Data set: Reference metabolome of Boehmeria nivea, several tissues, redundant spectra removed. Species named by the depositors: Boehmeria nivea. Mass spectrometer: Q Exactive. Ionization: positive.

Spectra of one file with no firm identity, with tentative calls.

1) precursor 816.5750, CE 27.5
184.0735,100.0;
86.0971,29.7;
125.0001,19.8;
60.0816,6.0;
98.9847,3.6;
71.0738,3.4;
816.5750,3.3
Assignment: Best ion formula, uncertain: C44H83NO10P+. Class: Glycerophospholipids.
Fragment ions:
- 60.0816 C3H10N+
- 86.0971 C5H12N+
- 125.0001 C2H6O4P+
- 184.0735 C5H15NO4P+
- 816.5750 C44H83NO10P+ (precursor)

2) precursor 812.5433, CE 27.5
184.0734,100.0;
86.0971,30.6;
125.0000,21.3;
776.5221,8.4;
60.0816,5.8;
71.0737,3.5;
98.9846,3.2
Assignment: Likely formula C44H78NO10P ([M+H]+, ion C44H79NO10P+). Class: Glycerophospholipids.
Fragment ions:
- 60.0816 C3H10N+
- 86.0971 C5H12N+
- 125.0000 C2H6O4P+
- 184.0734 C5H15NO4P+

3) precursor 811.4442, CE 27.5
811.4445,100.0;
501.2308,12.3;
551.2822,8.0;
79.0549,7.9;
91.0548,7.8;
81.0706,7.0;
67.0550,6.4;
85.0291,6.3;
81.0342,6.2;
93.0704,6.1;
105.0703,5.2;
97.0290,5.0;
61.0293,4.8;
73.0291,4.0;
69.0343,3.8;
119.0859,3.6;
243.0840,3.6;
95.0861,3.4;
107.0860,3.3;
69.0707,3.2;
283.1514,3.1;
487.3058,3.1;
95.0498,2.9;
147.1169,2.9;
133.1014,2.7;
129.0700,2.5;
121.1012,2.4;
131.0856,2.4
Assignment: Best ion formula, uncertain: C40H68NaO15+.
Fragment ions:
- 61.0293 C2H5O2+
- 67.0550 C5H7+
- 69.0343 C4H5O+
- 69.0707 C5H9+
- 73.0291 C3H5O2+
- 79.0549 C6H7+
- 81.0342 C5H5O+
- 81.0706 C6H9+
- 85.0291 C4H5O2+
- 91.0548 C7H7+
- 93.0704 C7H9+
- 95.0498 C6H7O+
- 95.0861 C7H11+
- 97.0290 C5H5O2+
- 105.0703 C8H9+
- 107.0860 C8H11+
- 119.0859 C9H11+
- 121.1012 C9H13+
- 129.0700 C10H9+
- 131.0856 C10H11+
- 133.1014 C10H13+
- 147.1169 C11H15+
- 243.0840 C9H16NaO6+
- 501.2308 C22H38NaO11+
- 811.4445 C40H68NaO15+ (precursor)

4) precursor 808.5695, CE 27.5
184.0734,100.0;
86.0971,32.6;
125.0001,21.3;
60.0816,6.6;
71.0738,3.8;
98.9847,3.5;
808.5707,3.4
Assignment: Tentatively CCCCCCCCCCCCCCCC(=O)OCC(COP(=O)([O-])OCC[N+](C)(C)C)OC(=O)CCCCCCCC1OOC(CCCCCCCC)O1 or a related isomer (C42H82NO11P, [M+H]+). Class: Glycerophospholipids.
Fragment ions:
- 60.0816 C3H10N+
- 86.0971 C5H12N+
- 125.0001 C2H6O4P+
- 184.0734 C5H15NO4P+
- 808.5707 C42H83NO11P+ (precursor)
Possible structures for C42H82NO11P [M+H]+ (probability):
- CCCCCCCCCCCCCCCC(=O)OCC(COP(=O)([O-])OCC[N+](C)(C)C)OC(=O)CCCCCCCC1OOC(CCCCCCCC)O1 0.33
- other 0.67

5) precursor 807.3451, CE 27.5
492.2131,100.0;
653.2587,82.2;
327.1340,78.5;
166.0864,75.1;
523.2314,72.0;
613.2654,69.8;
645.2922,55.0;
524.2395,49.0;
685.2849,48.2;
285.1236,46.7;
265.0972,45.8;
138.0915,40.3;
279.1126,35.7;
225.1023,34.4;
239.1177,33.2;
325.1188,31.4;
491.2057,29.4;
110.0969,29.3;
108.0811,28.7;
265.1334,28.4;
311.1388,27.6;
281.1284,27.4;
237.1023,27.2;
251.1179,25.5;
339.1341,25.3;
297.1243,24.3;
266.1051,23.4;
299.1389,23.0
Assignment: Tentatively C=CC1=C(C)C(Cc2[nH]c(C3c4[nH]c(Cc5[nH]c(C=O)c(C)c5CCOC5OC(CO)C(O)C(O)C5O)c(C)c4C(=O)C3C(=O)OC)c(CCC(=O)O)c2C)NC1=O or a related isomer (C41H50N4O13, [M+H]+). Class: Tetrapyrroles and derivatives.
Fragment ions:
- 108.0811 C7H10N+
- 110.0969 C7H12N+
- 138.0915 C8H12NO+
- 166.0864 C9H12NO2+
- 225.1023 C14H13N2O+
- 237.1023 C15H13N2O+
- 239.1177 C15H15N2O+
- 251.1179 C16H15N2O+
- 265.0972 C16H13N2O2+
- 265.1334 C17H17N2O+
- 266.1051 C16H14N2O2+•
- 281.1284 C17H17N2O2+
- 285.1236 C16H17N2O3+
- 297.1243 C17H17N2O3+
- 299.1389 C17H19N2O3+
- 325.1188 C18H17N2O4+
- 327.1340 C18H19N2O4+
- 339.1341 C19H19N2O4+
- 491.2057 C27H29N3O6+•
- 492.2131 C27H30N3O6+
- 523.2314 C25H35N2O10+
- 524.2395 C28H34N3O7+
- 613.2654 C33H41O11+
- 653.2587 C33H39N3O11+•
- 685.2849 C34H43N3O12+•
Possible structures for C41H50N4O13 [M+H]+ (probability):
- C=CC1=C(C)C(Cc2[nH]c(C3c4[nH]c(Cc5[nH]c(C=O)c(C)c5CCOC5OC(CO)C(O)C(O)C5O)c(C)c4C(=O)C3C(=O)OC)c(CCC(=O)O)c2C)NC1=O 0.31
- other 0.69

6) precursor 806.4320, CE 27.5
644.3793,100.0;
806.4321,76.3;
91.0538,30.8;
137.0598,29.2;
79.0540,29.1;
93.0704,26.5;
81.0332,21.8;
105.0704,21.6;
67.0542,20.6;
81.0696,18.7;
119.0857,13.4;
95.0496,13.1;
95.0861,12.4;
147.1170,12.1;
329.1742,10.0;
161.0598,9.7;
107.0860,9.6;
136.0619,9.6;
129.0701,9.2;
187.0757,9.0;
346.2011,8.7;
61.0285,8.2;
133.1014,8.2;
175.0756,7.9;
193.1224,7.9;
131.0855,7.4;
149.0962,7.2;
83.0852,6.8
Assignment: Best ion formula, uncertain: C42H64NO14+.
Fragment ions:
- 61.0285 C2H5O2+
- 67.0542 C5H7+
- 79.0540 C6H7+
- 81.0332 C5H5O+
- 81.0696 C6H9+
- 83.0852 C6H11+
- 91.0538 C7H7+
- 93.0704 C7H9+
- 95.0496 C6H7O+
- 95.0861 C7H11+
- 105.0704 C8H9+
- 107.0860 C8H11+
- 119.0857 C9H11+
- 129.0701 C10H9+
- 131.0855 C10H11+
- 133.1014 C10H13+
- 137.0598 C8H9O2+
- 147.1170 C11H15+
- 149.0962 C10H13O+
- 161.0598 C10H9O2+
- 175.0756 C11H11O2+
- 187.0757 C12H11O2+
- 193.1224 C12H17O2+
- 806.4321 C42H64NO14+ (precursor)

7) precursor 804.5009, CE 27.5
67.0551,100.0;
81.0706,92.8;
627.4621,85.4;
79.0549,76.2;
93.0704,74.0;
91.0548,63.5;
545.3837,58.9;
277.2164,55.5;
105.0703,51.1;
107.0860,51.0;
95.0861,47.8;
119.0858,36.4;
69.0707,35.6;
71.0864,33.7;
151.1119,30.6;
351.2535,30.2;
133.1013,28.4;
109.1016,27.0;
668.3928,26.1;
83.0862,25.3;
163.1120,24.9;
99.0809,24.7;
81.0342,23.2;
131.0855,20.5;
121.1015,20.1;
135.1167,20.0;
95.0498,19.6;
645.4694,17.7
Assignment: Best ion formula, uncertain: C41H75NO12P+.
Fragment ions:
- 67.0551 C5H7+
- 69.0707 C5H9+
- 71.0864 C5H11+
- 79.0549 C6H7+
- 81.0342 C5H5O+
- 81.0706 C6H9+
- 83.0862 C6H11+
- 91.0548 C7H7+
- 93.0704 C7H9+
- 95.0498 C6H7O+
- 95.0861 C7H11+
- 99.0809 C6H11O+
- 105.0703 C8H9+
- 107.0860 C8H11+
- 109.1016 C8H13+
- 119.0858 C9H11+
- 121.1015 C9H13+
- 131.0855 C10H11+
- 133.1013 C10H13+
- 135.1167 C10H15+
- 151.1119 C10H15O+
- 163.1120 C11H15O+
- 277.2164 C18H29O2+
- 351.2535 C21H35O4+

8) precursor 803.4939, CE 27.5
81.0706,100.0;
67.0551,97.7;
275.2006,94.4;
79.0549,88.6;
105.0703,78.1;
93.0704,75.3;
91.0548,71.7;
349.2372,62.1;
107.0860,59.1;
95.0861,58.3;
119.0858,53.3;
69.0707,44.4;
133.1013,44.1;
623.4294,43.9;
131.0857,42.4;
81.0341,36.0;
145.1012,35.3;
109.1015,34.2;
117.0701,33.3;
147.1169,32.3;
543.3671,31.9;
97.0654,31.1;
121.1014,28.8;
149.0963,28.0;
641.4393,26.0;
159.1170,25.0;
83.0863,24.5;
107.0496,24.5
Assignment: By mass alone: 159.1170 C12H15+, 149.0963 C10H13O+, 147.1169 C11H15+, 145.1012 C11H13+, 133.1013 C10H13+, 131.0857 C10H11+, 121.1014 C9H13+, 119.0858 C9H11+, 117.0701 C9H9+, 109.1015 C8H13+, 107.0860 C8H11+, 107.0496 C7H7O+, 105.0703 C8H9+, 97.0654 C6H9O+, 95.0861 C7H11+, 93.0704 C7H9+, 91.0548 C7H7+, 83.0863 C6H11+, 81.0706 C6H9+, 81.0341 C5H5O+, 79.0549 C6H7+. Often a marker: 91.0548 (benzyl or tropylium); isomers are possible. No formula scored well. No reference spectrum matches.

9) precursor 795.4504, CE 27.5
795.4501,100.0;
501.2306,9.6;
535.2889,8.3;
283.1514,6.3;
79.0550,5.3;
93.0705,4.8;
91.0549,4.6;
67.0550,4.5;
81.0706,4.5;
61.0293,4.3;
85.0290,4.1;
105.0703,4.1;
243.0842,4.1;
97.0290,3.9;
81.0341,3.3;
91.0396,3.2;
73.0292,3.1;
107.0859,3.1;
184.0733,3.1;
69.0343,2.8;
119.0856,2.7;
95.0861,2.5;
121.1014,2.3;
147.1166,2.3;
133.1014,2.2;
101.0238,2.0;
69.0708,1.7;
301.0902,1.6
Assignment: By mass alone: 133.1014 C10H13+, 121.1014 C9H13+, 119.0856 C9H11+, 107.0859 C8H11+, 105.0703 C8H9+, 101.0238 C4H5O3+, 97.0290 C5H5O2+, 95.0861 C7H11+, 93.0705 C7H9+, 91.0549 C7H7+, 91.0396 C3H7O3+, 85.0290 C4H5O2+, 81.0706 C6H9+, 81.0341 C5H5O+, 79.0550 C6H7+. Often a marker: 91.0549 (benzyl or tropylium); isomers are possible. No formula scored well. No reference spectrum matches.

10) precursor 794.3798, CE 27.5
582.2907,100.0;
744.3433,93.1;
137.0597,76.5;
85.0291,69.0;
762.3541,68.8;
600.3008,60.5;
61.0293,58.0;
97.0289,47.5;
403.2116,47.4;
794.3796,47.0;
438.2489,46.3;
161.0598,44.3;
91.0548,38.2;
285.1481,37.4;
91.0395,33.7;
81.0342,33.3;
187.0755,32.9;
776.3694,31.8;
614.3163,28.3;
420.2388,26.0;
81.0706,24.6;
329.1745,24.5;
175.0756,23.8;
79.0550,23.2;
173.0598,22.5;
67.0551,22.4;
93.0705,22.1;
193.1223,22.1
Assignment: Mass differences fit CH4O to 762.3541. By mass alone: 97.0289 C5H5O2+, 93.0705 C7H9+, 91.0548 C7H7+, 91.0395 C3H7O3+, 85.0291 C4H5O2+, 81.0706 C6H9+, 81.0342 C5H5O+, 79.0550 C6H7+. Often a marker: 91.0548 (benzyl or tropylium); isomers are possible. No formula scored well. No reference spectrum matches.

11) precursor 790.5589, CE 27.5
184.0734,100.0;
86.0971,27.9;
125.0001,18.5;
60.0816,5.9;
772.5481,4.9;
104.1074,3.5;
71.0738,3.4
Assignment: Tentatively the lipid PC 34:2;O2 (C42H80NO10P, [M+H]+).
Fragment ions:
- 60.0816 C3H10N+
- 86.0971 C5H12N+
- 125.0001 C2H6O4P+
- 184.0734 C5H15NO4P+

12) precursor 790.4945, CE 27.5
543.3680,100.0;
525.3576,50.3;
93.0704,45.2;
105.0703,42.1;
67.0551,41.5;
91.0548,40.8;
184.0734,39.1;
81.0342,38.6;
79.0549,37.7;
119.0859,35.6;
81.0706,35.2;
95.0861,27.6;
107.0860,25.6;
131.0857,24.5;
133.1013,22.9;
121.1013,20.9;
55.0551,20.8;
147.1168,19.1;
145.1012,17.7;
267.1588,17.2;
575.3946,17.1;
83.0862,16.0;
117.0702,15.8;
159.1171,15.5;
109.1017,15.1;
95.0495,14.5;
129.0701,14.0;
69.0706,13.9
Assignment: By mass alone: 159.1171 C12H15+, 147.1168 C11H15+, 145.1012 C11H13+, 133.1013 C10H13+, 131.0857 C10H11+, 129.0701 C10H9+, 121.1013 C9H13+, 119.0859 C9H11+, 117.0702 C9H9+, 109.1017 C8H13+, 107.0860 C8H11+, 105.0703 C8H9+, 95.0861 C7H11+, 95.0495 C6H7O+, 93.0704 C7H9+, 91.0548 C7H7+, 83.0862 C6H11+, 81.0706 C6H9+, 81.0342 C5H5O+, 79.0549 C6H7+, 69.0706 C5H9+. Often a marker: 91.0548 (benzyl or tropylium); isomers are possible. No formula scored well. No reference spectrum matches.

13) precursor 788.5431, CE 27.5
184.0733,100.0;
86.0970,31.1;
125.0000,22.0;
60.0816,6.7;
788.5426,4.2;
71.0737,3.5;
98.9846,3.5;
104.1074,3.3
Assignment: Likely the lipid PS 36:2 (C42H78NO10P, [M+H]+).
Fragment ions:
- 60.0816 C3H10N+
- 86.0970 C5H12N+
- 125.0000 C2H6O4P+
- 184.0733 C5H15NO4P+
- 788.5426 C42H79NO10P+ (precursor)

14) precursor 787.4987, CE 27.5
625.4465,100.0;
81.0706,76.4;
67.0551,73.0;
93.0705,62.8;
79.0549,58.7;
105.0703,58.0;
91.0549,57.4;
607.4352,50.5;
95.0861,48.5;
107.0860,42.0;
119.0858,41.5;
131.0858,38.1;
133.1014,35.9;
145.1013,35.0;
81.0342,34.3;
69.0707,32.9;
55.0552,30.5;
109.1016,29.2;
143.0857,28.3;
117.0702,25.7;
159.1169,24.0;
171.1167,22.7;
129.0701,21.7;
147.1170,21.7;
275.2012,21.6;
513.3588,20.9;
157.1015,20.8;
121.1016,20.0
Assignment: Mass differences fit C6H10O5 to 625.4465, C6H12O6 to 607.4352. By mass alone: 159.1169 C12H15+, 157.1015 C12H13+, 147.1170 C11H15+, 145.1013 C11H13+, 143.0857 C11H11+, 133.1014 C10H13+, 131.0858 C10H11+, 129.0701 C10H9+, 121.1016 C9H13+, 119.0858 C9H11+, 117.0702 C9H9+, 109.1016 C8H13+, 107.0860 C8H11+, 105.0703 C8H9+, 95.0861 C7H11+, 93.0705 C7H9+, 91.0549 C7H7+, 81.0706 C6H9+, 81.0342 C5H5O+, 79.0549 C6H7+. Often a marker: 91.0549 (benzyl or tropylium); isomers are possible. No formula scored well. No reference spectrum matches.

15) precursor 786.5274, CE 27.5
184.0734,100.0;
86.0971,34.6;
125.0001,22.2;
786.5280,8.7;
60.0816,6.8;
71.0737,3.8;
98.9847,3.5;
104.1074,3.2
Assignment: Likely the lipid PC 34:4;O2 (C42H76NO10P, [M+H]+).
Fragment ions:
- 60.0816 C3H10N+
- 86.0971 C5H12N+
- 125.0001 C2H6O4P+
- 184.0734 C5H15NO4P+
- 786.5280 C42H77NO10P+ (precursor)

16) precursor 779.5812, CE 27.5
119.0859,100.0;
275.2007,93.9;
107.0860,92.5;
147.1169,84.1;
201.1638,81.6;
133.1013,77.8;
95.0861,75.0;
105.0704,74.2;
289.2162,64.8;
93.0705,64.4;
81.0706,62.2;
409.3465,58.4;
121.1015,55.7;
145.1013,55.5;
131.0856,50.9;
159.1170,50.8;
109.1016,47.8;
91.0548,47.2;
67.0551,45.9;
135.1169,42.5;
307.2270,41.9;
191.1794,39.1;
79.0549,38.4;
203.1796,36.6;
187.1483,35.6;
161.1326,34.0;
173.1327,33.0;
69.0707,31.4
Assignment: By mass alone: 173.1327 C13H17+, 161.1326 C12H17+, 159.1170 C12H15+, 147.1169 C11H15+, 145.1013 C11H13+, 135.1169 C10H15+, 133.1013 C10H13+, 131.0856 C10H11+, 121.1015 C9H13+, 119.0859 C9H11+, 109.1016 C8H13+, 107.0860 C8H11+, 105.0704 C8H9+, 95.0861 C7H11+, 93.0705 C7H9+, 91.0548 C7H7+, 81.0706 C6H9+, 79.0549 C6H7+. Often a marker: 91.0548 (benzyl or tropylium); isomers are possible. No formula scored well. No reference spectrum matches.

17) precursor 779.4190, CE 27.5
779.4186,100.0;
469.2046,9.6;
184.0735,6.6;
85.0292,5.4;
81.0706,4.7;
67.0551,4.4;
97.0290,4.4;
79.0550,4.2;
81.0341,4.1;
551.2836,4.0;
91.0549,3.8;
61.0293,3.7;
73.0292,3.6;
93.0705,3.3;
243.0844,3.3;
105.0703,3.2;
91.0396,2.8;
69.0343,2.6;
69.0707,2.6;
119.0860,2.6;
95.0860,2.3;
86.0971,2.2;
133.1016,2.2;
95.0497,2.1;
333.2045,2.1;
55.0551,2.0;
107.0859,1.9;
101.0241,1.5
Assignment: By mass alone: 133.1016 C10H13+, 119.0860 C9H11+, 107.0859 C8H11+, 105.0703 C8H9+, 101.0241 C4H5O3+, 97.0290 C5H5O2+, 95.0860 C7H11+, 95.0497 C6H7O+, 93.0705 C7H9+, 91.0549 C7H7+, 91.0396 C3H7O3+, 86.0971 C5H12N+, 85.0292 C4H5O2+, 81.0706 C6H9+, 81.0341 C5H5O+, 79.0550 C6H7+, 73.0292 C3H5O2+. Often a marker: 91.0549 (benzyl or tropylium); isomers are possible. No formula scored well. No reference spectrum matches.

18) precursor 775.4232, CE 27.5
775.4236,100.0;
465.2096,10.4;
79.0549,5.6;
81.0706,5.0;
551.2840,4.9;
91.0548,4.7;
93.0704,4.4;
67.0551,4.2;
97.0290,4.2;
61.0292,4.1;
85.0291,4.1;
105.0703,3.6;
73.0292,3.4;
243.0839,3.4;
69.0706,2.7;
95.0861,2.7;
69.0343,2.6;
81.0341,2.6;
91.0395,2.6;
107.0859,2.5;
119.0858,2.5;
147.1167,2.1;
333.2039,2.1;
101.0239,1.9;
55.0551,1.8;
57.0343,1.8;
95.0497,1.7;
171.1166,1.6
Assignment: By mass alone: 119.0858 C9H11+, 107.0859 C8H11+, 105.0703 C8H9+, 101.0239 C4H5O3+, 97.0290 C5H5O2+, 95.0861 C7H11+, 95.0497 C6H7O+, 93.0704 C7H9+, 91.0548 C7H7+, 91.0395 C3H7O3+, 85.0291 C4H5O2+, 81.0706 C6H9+, 81.0341 C5H5O+, 79.0549 C6H7+, 73.0292 C3H5O2+. Often a marker: 91.0548 (benzyl or tropylium); isomers are possible. No formula scored well. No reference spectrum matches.

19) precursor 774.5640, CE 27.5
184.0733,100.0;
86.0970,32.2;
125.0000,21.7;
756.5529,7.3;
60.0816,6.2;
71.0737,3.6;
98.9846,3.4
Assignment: Likely formula C42H80NO9P ([M+H]+, ion C42H81NO9P+). Class: Glycerophospholipids.
Fragment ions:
- 60.0816 C3H10N+
- 86.0970 C5H12N+
- 125.0000 C2H6O4P+
- 184.0733 C5H15NO4P+
